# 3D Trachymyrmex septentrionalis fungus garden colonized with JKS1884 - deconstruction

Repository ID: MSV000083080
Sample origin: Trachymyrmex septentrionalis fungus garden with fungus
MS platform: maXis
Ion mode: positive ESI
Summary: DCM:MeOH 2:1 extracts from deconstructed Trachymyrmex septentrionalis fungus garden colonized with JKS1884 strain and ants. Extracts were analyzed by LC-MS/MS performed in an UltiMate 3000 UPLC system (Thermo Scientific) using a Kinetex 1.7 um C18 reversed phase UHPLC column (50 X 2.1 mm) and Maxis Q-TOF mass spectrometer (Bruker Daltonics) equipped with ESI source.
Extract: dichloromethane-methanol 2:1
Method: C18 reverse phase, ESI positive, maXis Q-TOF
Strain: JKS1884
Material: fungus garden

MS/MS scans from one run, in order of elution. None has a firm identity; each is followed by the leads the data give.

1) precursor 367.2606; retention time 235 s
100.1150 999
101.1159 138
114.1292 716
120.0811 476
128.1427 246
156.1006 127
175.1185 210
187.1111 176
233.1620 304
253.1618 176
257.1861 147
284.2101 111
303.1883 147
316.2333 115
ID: Small ions: 128.1427 C8H18N+, 120.0811 C8H10N+. Often a marker: 120.0811 (phenylalanine immonium); isomers are possible. No formula scored well. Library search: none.

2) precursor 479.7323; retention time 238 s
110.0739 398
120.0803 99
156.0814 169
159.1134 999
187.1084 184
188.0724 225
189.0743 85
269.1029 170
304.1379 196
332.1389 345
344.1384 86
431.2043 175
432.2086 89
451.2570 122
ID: Small ions: 156.0814 C11H10N+, 120.0803 C8H10N+. No formula scored well. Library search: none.

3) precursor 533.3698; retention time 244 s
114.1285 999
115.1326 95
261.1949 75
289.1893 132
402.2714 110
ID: Best ion formula, uncertain: C29H49N4O5+.
Assigned peaks: m/z 114.1285 C7H16N+

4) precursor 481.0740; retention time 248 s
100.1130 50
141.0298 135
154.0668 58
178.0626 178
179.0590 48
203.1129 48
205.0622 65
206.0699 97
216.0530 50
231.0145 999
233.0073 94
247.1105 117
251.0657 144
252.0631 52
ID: Ion C20H21N2O8S2+, likely [M+H]+ of C20H20N2O8S2; structure open.
Assigned peaks: m/z 251.0657 C11H11N2O5+; m/z 205.0622 C10H9N2O3+; m/z 178.0626 C10H10O3+•; m/z 141.0298 C5H5N2O3+; m/z 100.1130 C6H14N+
Structure candidates for C20H20N2O8S2 [M+H]+, most likely first: Gliovirin, COc1ccc(C2SSC34CC56OC5C=CC(O)C6ON3C(=O)C2NC4=O)c(O)c1OC, p=0.17; COc1ccc(C2SC3NC(=O)C4(CC56OC5C=CC(O)C6ON4C3=O)S2)c(O)c1OC, p=0.06; none of these, p=0.77

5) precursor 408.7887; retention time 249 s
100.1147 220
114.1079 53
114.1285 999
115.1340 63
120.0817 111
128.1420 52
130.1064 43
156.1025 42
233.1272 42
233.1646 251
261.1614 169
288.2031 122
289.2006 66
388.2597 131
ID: Small ions: 120.0817 C8H10N+, 114.1285 C7H16N+. No formula scored well. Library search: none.

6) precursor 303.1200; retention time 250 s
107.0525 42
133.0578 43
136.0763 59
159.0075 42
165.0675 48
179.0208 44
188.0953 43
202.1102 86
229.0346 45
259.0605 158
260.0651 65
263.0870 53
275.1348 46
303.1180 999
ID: Small ions: 136.0763 C8H10NO+. Often a marker: 136.0763 (tyrosine immonium); isomers are possible. No formula scored well. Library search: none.

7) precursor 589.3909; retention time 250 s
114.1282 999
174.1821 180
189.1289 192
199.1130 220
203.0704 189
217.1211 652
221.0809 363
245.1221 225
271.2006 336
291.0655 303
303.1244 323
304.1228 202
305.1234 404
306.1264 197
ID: Ion C27H53N6O8+, likely [M+H]+ of C27H52N6O8; structure open. Class: Carboxylic acids and derivatives. This scan alone may not settle the call.
Assigned peaks: m/z 304.1228 C19H16N2O2+•; m/z 221.0809 C12H13O4+; m/z 203.0704 C12H11O3+; m/z 199.1130 C14H15O+; m/z 114.1282 C7H16N+

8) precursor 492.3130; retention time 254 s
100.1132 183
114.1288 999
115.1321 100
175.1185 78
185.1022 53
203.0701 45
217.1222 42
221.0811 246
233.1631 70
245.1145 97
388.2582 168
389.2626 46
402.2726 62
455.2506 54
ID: Small ions: 114.1288 C7H16N+, 100.1132 C6H14N+. No formula scored well. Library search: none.

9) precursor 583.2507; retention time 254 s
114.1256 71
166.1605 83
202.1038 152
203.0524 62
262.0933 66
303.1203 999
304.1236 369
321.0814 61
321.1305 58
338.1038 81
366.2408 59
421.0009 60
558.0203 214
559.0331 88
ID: Best ion formula, uncertain: C30H40NaO10+.
Assigned peaks: m/z 321.1305 C15H22NaO6+; m/z 303.1203 C15H20NaO5+; m/z 203.0524 C6H12NaO6+

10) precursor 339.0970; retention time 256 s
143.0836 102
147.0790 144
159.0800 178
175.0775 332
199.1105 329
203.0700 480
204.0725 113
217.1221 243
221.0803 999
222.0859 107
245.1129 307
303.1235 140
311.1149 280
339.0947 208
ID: [M+Na]+ of C15H21ClO5; probably Heptelidic acid chlorohydrin, CC(C)C1CCC(O)(CCl)C2C(=O)OCC(C(=O)O)=CC12 or a near isomer. Class: Prenol lipids.
Assigned peaks: m/z 339.0947 C15H21ClNaO5+ (precursor); m/z 221.0803 C12H13O4+; m/z 217.1221 C14H17O2+; m/z 203.0700 C12H11O3+; m/z 199.1105 C12H16NaO+; m/z 159.0800 C11H11O+; m/z 147.0790 C8H12NaO+
Structure candidates for C15H21ClO5 [M+Na]+, most likely first: Heptelidic acid chlorohydrin, CC(C)C1CCC(O)(CCl)C2C(=O)OCC(C(=O)O)=CC12, p=0.48; none of these, p=0.52

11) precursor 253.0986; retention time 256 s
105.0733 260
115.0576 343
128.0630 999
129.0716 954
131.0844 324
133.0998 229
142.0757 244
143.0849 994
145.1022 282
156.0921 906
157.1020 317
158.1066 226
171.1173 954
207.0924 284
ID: Small ions: 171.1173 C13H15+, 157.1020 C12H13+, 145.1022 C11H13+, 143.0849 C11H11+. Formula candidates: C14H18ClO2+, score 0.35; C13H18O3P+, score 0.31. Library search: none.

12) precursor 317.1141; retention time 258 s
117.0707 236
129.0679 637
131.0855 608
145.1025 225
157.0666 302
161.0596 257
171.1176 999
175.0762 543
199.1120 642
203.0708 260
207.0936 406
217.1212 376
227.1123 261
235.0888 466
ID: [M+H]+ of C15H21ClO5; best candidate, uncertain: Heptelidic acid chlorohydrin, CC(C)C1CCC(O)(CCl)C2C(=O)OCC(C(=O)O)=CC12.

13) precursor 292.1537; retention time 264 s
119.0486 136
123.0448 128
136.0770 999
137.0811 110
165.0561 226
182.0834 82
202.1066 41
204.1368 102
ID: Best ion formula, uncertain: C16H22NO4+. This scan alone may not settle the call.

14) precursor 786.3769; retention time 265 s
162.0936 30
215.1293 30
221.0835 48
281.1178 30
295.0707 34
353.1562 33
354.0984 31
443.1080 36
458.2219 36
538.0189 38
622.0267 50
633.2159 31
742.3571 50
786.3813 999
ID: Best ion formula, uncertain: C39H53N7NaO9+. This scan alone may not settle the call.
Assigned peaks: m/z 786.3813 C39H53N7NaO9+ (precursor); m/z 633.2159 C28H32N7NaO9+•; m/z 221.0835 C13H9N4+
Structure candidates for C39H53N7O9 [M+Na]+, most likely first: Talaromin A, CCC(C)C1NC(=O)C(C)NC(=O)C(C(C)O)NC(=O)C(Cc2ccc(O)cc2)NC(=O)C(C(C)C)NC(=O)c2ccccc2NC(=O)C2CCCN2C1=O, p=0.10; none of these, p=0.90

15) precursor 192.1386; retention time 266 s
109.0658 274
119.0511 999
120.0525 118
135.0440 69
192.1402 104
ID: Composition C12H18NO+; not identified further. Some main peaks are unassigned, so the spectrum may be mixed.

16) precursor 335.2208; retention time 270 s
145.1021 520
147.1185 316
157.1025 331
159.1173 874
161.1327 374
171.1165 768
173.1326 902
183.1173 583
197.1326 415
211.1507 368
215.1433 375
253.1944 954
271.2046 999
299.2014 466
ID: Ion C20H31O4+, likely [M+H]+ of C20H30O4; structure open.
Assigned peaks: m/z 299.2014 C20H27O2+; m/z 271.2046 C19H27O+; m/z 253.1944 C19H25+; m/z 215.1433 C15H19O+; m/z 183.1173 C14H15+; m/z 173.1326 C13H17+; m/z 171.1165 C13H15+; m/z 161.1327 C12H17+; m/z 159.1173 C12H15+; m/z 145.1021 C11H13+

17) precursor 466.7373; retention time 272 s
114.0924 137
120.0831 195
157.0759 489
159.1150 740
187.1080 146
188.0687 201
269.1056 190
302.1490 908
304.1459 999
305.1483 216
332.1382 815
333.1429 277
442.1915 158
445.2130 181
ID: Small ions: 157.0759 C10H9N2+, 114.0924 C6H12NO+. No formula scored well. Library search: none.

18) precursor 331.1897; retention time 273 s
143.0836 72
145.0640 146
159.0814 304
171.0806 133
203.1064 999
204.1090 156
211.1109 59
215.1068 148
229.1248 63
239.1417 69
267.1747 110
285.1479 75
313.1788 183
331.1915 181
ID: [M+H]+ of C20H26O4; probably 15-Hydroxy-7-oxodehydroabietic acid, CC(C)(O)c1ccc2c(c1)C(=O)CC1C(C)(C(=O)O)CCCC21C or a near isomer. Class: Prenol lipids.
Assigned peaks: m/z 331.1915 C20H27O4+ (precursor); m/z 313.1788 C20H25O3+; m/z 285.1479 C18H21O3+; m/z 267.1747 C19H23O+; m/z 215.1068 C14H15O2+; m/z 203.1064 C13H15O2+; m/z 171.0806 C12H11O+; m/z 159.0814 C11H11O+
Structure candidates for C20H26O4 [M+H]+, most likely first: 15-Hydroxy-7-oxodehydroabietic acid, CC(C)(O)c1ccc2c(c1)C(=O)CC1C(C)(C(=O)O)CCCC21C, p=0.45; CC(CO)c1ccc2c(c1)C(=O)CC1C(C)(C(=O)O)CCCC21C (in silico), p=0.03; none of these, p=0.52

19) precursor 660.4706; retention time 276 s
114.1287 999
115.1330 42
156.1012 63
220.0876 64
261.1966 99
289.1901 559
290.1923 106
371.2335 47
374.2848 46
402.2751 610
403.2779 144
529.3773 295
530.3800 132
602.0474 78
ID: Best ion formula, uncertain: C36H62N5O6+.
Assigned peaks: m/z 402.2751 C23H36N3O3+; m/z 371.2335 C22H31N2O3+; m/z 261.1966 C16H25N2O+; m/z 220.0876 C14H10N3+; m/z 114.1287 C7H16N+

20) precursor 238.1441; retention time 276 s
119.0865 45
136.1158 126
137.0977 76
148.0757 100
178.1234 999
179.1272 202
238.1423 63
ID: Ion C13H20NO3+, likely [M+H]+ of C13H19NO3; structure open. This scan alone may not settle the call.
Assigned peaks: m/z 238.1423 C13H20NO3+ (precursor); m/z 178.1234 C11H16NO+; m/z 148.0757 C9H10NO+; m/z 119.0865 C9H11+

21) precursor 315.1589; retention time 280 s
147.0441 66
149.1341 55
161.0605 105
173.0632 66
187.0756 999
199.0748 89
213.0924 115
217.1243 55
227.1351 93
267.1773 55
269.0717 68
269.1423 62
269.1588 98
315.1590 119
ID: Ion C19H23O4+, likely [M+H]+ of C19H22O4; structure open.
Assigned peaks: m/z 315.1590 C19H23O4+ (precursor); m/z 213.0924 C14H13O2+; m/z 199.0748 C13H11O2+; m/z 187.0756 C12H11O2+; m/z 161.0605 C10H9O2+; m/z 147.0441 C9H7O2+
Structure candidates for C19H22O4 [M+H]+, most likely first: CC(=O)c1ccc2c(c1)C(=O)CC1C(C)(C(=O)O)CCCC21C, p=0.38; none of these, p=0.62

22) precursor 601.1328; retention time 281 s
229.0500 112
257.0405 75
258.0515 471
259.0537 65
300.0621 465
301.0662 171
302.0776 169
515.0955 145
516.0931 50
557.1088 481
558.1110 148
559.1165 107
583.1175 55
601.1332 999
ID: [M+H]+ of C32H24O12, probably CC(=O)Cc1cc(=O)c2c(O)c3c(O)cc(O)c(-c4c(O)cc(O)c5c(O)c6c(=O)cc(CC(C)O)oc6cc45)c3cc2o1. Class: Naphthopyrans.
Assigned peaks: m/z 601.1332 C32H25O12+ (precursor); m/z 557.1088 C30H21O11+; m/z 515.0955 C28H19O10+; m/z 302.0776 C16H14O6+•; m/z 300.0621 C16H12O6+•; m/z 258.0515 C14H10O5+•; m/z 229.0500 C13H9O4+
Structure candidates for C32H24O12 [M+H]+, most likely first: CC(=O)Cc1cc(=O)c2c(O)c3c(O)cc(O)c(-c4c(O)cc(O)c5c(O)c6c(=O)cc(CC(C)O)oc6cc45)c3cc2o1, p=0.71; none of these, p=0.29

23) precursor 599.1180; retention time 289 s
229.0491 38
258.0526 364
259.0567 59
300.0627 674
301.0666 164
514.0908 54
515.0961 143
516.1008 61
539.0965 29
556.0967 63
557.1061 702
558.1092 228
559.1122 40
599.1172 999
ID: Best ion formula, uncertain: C32H23O12+. Class: Naphthopyrans.
Assigned peaks: m/z 599.1172 C32H23O12+ (precursor); m/z 557.1061 C30H21O11+; m/z 539.0965 C30H19O10+; m/z 515.0961 C28H19O10+; m/z 300.0627 C16H12O6+•; m/z 258.0526 C14H10O5+•; m/z 229.0491 C13H9O4+

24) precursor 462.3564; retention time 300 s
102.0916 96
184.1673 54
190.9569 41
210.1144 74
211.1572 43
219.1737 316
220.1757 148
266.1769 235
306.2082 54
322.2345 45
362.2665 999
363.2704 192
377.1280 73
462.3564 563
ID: Best ion formula, uncertain: C28H48NO4+. This scan alone may not settle the call.

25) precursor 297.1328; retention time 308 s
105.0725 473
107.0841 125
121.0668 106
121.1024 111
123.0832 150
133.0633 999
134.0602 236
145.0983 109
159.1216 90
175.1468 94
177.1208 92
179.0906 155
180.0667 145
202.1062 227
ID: Best ion formula, uncertain: C15H21O6+. This scan alone may not settle the call. Some main peaks are unassigned, so the spectrum may be mixed.

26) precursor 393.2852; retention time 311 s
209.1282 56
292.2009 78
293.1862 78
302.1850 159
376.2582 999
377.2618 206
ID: [M+NH4]+ of C21H33N3O3; best candidate, uncertain: CC(C)(C)C(=O)Nc1cc(NC(=O)C(C)(C)C)cc(NC(=O)C(C)(C)C)c1. Class: Benzene and substituted derivatives.
Assigned peaks: m/z 376.2582 C21H34N3O3+; m/z 293.1862 C16H25N2O3+; m/z 292.2009 C16H26N3O2+; m/z 209.1282 C11H17N2O2+
Structure candidates for C21H33N3O3 [M+NH4]+, most likely first: CC(C)(C)C(=O)Nc1cc(NC(=O)C(C)(C)C)cc(NC(=O)C(C)(C)C)c1, p=0.67; N-[3,5-bis(2-methylbutanoylamino)phenyl]-2-methylbutanamide, CCC(C)C(=O)Nc1cc(NC(=O)C(C)CC)cc(NC(=O)C(C)CC)c1, p=0.05; none of these, p=0.28

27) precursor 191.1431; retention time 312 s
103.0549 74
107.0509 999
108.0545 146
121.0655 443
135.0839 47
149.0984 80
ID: Best ion formula, uncertain: C13H19O+. Another ion of the same compound would help confirm this. Some main peaks are unassigned, so the spectrum may be mixed.

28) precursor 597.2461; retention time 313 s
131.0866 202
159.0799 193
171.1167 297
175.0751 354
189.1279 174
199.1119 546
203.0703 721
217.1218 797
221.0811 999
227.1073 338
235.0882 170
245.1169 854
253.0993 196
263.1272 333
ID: Best ion formula, uncertain: C30H42ClO10+.
Assigned peaks: m/z 263.1272 C15H19O4+; m/z 253.0993 C14H18ClO2+; m/z 245.1169 C15H17O3+; m/z 235.0882 C14H16ClO+; m/z 227.1073 C15H15O2+; m/z 221.0811 C12H13O4+; m/z 217.1218 C14H17O2+; m/z 203.0703 C12H11O3+; m/z 199.1119 C14H15O+; m/z 189.1279 C13H17O+; m/z 175.0751 C11H11O2+; m/z 171.1167 C13H15+; m/z 159.0799 C11H11O+; m/z 131.0866 C10H11+
Structure candidates for C30H41ClO10 [M+H]+, most likely first: Rhinomilisin A, CC(C)C1CCC(O)(CCl)C2C(=O)OCC(C(=O)OCC3(O)CCC(C(C)C)C4C=C(C(=O)O)COC(=O)C43)=CC12, p=0.18; none of these, p=0.82

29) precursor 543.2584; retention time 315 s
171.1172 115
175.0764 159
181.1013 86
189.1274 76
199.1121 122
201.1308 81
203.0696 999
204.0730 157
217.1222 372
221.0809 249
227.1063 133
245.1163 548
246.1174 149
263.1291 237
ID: Best ion formula, uncertain: C30H39O9+.
Assigned peaks: m/z 263.1291 C15H19O4+; m/z 245.1163 C15H17O3+; m/z 227.1063 C15H15O2+; m/z 221.0809 C12H13O4+; m/z 217.1222 C14H17O2+; m/z 203.0696 C12H11O3+; m/z 199.1121 C14H15O+; m/z 189.1274 C13H17O+; m/z 181.1013 C14H13+; m/z 175.0764 C11H11O2+; m/z 171.1172 C13H15+
Structure candidates for C30H40O10 [M+H-H2O]+, most likely first: aspergilloid A, CC(C)C1CCC2=C(C(=O)OC2)C1C=C(CO)C(=O)OCC1(O)CCC(C(C)C)C2C=C(C(=O)O)COC(=O)C21, p=0.06; CC(C)C1CCC(O)(COC(=O)C2=CC3C(C(C)C)CCC4(CO4)C3C(=O)OC2)C2C(=O)OCC(C(=O)O)=CC12, p=0.04; none of these, p=0.90
